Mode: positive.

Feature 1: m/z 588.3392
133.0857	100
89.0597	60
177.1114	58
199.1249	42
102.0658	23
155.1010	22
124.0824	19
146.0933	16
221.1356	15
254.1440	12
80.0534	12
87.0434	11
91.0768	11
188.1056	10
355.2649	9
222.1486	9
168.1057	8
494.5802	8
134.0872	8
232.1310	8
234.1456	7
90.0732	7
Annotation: Low-mass fragments fit 89.0597 C4H9O2+, 87.0434 C4H7O2+. Commonly read as 89.0597 (polyethylene glycol unit), though other structures fit. Eluted at 4.2 min.

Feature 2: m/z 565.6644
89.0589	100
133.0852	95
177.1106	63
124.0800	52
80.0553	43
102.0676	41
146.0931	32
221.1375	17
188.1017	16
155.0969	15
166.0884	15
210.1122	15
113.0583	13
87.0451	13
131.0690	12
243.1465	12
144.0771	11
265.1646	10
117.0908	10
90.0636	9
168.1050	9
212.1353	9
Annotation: Low-mass fragments fit 89.0589 C4H9O2+, 87.0451 C4H7O2+. Commonly read as 89.0589 (polyethylene glycol unit), though other structures fit. Eluted at 4.3 min.

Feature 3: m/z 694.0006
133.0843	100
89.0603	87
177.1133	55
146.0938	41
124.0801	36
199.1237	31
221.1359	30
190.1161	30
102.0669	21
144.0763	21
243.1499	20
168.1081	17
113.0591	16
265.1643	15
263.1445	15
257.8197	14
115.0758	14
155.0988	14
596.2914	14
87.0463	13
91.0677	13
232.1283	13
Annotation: Low-mass fragments fit 89.0603 C4H9O2+. Commonly read as 89.0603 (polyethylene glycol unit), though other structures fit. Eluted at 4.3 min.

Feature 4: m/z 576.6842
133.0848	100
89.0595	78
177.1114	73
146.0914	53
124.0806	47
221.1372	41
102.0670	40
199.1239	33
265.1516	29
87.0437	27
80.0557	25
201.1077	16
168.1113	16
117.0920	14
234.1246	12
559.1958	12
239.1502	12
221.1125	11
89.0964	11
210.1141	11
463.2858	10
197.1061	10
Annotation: Low-mass fragments fit 146.0914 C5H12N3O2+, 117.0920 C6H13O2+, 89.0964 C5H13O+, 89.0595 C4H9O2+, 87.0437 C4H7O2+. Commonly read as 89.0595 (polyethylene glycol unit), though other structures fit. Eluted at 4.3 min.

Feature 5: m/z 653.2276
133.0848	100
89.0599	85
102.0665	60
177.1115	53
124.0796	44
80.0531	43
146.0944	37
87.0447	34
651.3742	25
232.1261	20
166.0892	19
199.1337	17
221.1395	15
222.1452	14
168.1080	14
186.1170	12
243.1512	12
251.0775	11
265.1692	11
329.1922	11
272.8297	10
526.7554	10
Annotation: Low-mass fragments fit 89.0599 C4H9O2+, 87.0447 C4H7O2+. Commonly read as 89.0599 (polyethylene glycol unit), though other structures fit. Eluted at 4.4 min.

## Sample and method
Sample origin: Homo sapiens
Mass spectrometer: impact
Sample metadata: clinical group: healthy; method: C18 reverse phase, ESI positive, Maxis Impact HD; material: feces; extract: ethanol-water (9:1); time: day 2
Dataset: Malawi Legume Study
Repository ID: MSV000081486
